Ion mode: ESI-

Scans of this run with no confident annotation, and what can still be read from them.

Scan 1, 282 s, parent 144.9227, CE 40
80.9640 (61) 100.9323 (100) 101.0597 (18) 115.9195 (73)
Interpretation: Reads as inorganic or metal-containing ion.

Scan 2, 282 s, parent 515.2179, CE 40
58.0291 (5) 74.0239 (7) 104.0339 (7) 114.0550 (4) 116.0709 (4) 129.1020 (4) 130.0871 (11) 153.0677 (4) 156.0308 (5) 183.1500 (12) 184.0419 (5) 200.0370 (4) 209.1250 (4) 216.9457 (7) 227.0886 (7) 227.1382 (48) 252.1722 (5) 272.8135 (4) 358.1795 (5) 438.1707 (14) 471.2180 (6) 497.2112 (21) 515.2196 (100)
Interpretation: Low-mass fragments fit 130.0871 C6H12NO2-, 104.0339 C3H6NO3-, 74.0239 C2H4NO2-. Often a marker: 74.0239 (glycinate); isomers are possible.

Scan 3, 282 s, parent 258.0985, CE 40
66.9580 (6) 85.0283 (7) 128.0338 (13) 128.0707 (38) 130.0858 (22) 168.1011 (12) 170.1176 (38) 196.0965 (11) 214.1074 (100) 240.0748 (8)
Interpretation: Main product ions: 214.1074 C10H16NO4-, 170.1176 C9H16NO2-, 130.0858 C6H12NO2-, 128.0707 C6H10NO2-. Ion formula probably C11H16NO6-.

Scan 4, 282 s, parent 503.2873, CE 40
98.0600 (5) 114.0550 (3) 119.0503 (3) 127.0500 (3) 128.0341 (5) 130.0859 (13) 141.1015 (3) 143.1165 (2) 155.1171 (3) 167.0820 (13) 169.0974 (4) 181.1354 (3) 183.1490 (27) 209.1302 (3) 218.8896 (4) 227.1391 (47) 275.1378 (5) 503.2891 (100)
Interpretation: Candidate ion formulas, none certain: C26H39N4O6-, score 0.19. Low-mass fragments fit 128.0341 C5H6NO3-, 114.0550 C5H8NO2-.

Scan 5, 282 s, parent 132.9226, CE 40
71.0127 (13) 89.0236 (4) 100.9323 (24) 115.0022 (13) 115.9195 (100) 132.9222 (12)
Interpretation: Not annotated.

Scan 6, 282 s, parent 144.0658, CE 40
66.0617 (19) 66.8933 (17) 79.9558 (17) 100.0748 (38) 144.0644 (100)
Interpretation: Ion formula probably C6H10NO3-. This scan alone may not settle the call. The spectrum may be mixed.

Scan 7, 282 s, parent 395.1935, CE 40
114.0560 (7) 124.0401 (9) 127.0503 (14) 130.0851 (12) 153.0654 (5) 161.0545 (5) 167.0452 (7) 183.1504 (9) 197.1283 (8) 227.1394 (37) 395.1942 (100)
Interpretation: Candidate ion formulas, none certain: C18H27N4O6-, score 0.22. Low-mass fragments fit 124.0401 C6H6NO2-, 114.0560 C5H8NO2-.

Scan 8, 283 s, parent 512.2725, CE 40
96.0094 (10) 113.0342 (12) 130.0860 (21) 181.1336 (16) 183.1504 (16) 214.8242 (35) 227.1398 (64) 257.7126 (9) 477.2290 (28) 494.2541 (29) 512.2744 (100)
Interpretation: Neutral losses: H2O + NH3 to 477.2290. Low-mass fragments fit 96.0094 C4H2NO2-.

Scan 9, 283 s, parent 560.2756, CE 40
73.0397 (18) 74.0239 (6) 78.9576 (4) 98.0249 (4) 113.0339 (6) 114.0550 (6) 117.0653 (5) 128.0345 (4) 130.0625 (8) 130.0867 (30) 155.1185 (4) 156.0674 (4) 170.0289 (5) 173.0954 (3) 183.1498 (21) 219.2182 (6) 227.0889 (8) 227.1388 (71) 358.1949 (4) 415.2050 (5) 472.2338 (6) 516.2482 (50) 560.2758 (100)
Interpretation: Fragments: 516.2482 C22H38N5O7S-, 227.1388 C11H19N2O3-. Ion formula probably C24H42N5O8S-.

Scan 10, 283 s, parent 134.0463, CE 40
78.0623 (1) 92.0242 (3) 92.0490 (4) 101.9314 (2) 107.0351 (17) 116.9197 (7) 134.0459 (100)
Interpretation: Ion formula C5H4N5-; adduct and structure open. This scan alone may not settle the call.

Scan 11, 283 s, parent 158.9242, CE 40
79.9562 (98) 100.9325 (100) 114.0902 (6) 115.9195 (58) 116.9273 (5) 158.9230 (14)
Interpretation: Reads as inorganic or metal-containing ion. The spectrum may be mixed.

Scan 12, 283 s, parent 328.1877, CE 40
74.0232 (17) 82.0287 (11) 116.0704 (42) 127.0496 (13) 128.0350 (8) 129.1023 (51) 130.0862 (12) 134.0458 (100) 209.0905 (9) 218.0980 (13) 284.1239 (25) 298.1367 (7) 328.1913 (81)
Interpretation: Low-mass fragments fit 116.0704 C5H10NO2-, 74.0232 C2H4NO2-. Often a marker: 74.0232 (glycinate); isomers are possible.

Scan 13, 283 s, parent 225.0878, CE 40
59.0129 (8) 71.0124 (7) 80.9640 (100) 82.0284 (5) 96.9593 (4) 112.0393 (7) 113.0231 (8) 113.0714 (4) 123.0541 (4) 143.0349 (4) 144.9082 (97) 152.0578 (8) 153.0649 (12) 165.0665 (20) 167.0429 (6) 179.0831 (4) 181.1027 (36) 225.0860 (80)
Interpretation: Fragments: 165.0665 C8H9N2O2-, 153.0649 C7H9N2O2-, 113.0231 C5H5O3-, 59.0129 C2H3O2-. Ion formula C10H13N2O4-; adduct and structure open. Much of the strong signal is not assigned to this ion. The spectrum may be mixed.

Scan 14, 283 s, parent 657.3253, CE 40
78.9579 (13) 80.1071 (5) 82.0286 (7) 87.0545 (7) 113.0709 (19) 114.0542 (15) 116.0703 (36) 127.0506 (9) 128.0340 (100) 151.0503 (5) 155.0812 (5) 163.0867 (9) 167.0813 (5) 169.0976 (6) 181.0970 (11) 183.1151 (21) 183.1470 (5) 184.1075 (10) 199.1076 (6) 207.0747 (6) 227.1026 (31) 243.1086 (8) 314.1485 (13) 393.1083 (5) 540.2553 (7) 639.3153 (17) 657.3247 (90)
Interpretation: Main product ions: 128.0340 C5H6NO3-, 116.0703 C5H10NO2-. C32H45N6O9-; most likely C32H46N6O9 as [M-H]-. No structure assigned.
Structure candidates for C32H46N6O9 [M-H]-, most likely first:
  CC(N)C(=O)N1CCCC1C(=O)NC(Cc1ccccc1)C(=O)N1CCCC1C(=O)NC(CCC(=O)O)C(=O)NC(C(=O)O)C(C)C (in silico) (0.15)
  none of these (0.85)

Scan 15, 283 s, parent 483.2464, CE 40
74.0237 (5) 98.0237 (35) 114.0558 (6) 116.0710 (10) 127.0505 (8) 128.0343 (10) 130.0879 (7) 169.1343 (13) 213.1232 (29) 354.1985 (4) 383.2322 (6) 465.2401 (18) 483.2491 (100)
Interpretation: Low-mass fragments fit 169.1343 C9H17N2O-, 128.0343 C5H6NO3-, 98.0237 C4H4NO2-.

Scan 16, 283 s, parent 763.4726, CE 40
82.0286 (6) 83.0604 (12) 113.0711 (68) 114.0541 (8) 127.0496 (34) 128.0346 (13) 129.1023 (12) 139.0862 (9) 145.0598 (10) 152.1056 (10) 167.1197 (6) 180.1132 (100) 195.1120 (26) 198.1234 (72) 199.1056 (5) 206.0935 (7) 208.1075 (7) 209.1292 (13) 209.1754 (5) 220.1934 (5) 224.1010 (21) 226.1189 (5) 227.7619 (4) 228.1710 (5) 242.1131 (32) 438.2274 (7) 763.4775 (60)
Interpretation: Low-mass fragments fit 145.0598 C5H9N2O3-, 128.0346 C5H6NO3-, 113.0711 C5H9N2O-.

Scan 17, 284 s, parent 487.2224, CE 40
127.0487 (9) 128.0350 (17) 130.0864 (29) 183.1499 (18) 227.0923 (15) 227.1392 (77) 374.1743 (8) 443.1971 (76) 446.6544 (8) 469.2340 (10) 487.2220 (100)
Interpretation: Candidate ion formulas, none certain: C29H31N2O5-, score 0.24.

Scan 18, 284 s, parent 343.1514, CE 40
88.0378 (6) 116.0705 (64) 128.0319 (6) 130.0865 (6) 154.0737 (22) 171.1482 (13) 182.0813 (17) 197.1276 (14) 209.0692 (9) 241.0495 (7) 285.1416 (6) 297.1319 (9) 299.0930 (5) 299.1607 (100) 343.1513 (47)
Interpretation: Assigned ions: 299.1607 C14H23N2O5-, 116.0705 C5H10NO2-. Ion formula probably C15H23N2O7-.

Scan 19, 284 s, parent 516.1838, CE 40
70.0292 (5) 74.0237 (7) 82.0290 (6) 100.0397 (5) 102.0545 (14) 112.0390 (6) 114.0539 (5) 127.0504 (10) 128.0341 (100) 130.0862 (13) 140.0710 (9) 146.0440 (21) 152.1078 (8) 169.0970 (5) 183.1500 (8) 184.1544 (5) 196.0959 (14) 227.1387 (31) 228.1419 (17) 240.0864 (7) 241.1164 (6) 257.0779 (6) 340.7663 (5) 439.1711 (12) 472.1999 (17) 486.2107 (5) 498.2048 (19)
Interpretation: Low-mass fragments fit 152.1078 C9H14NO-, 128.0341 C5H6NO3-, 102.0545 C4H8NO2-.
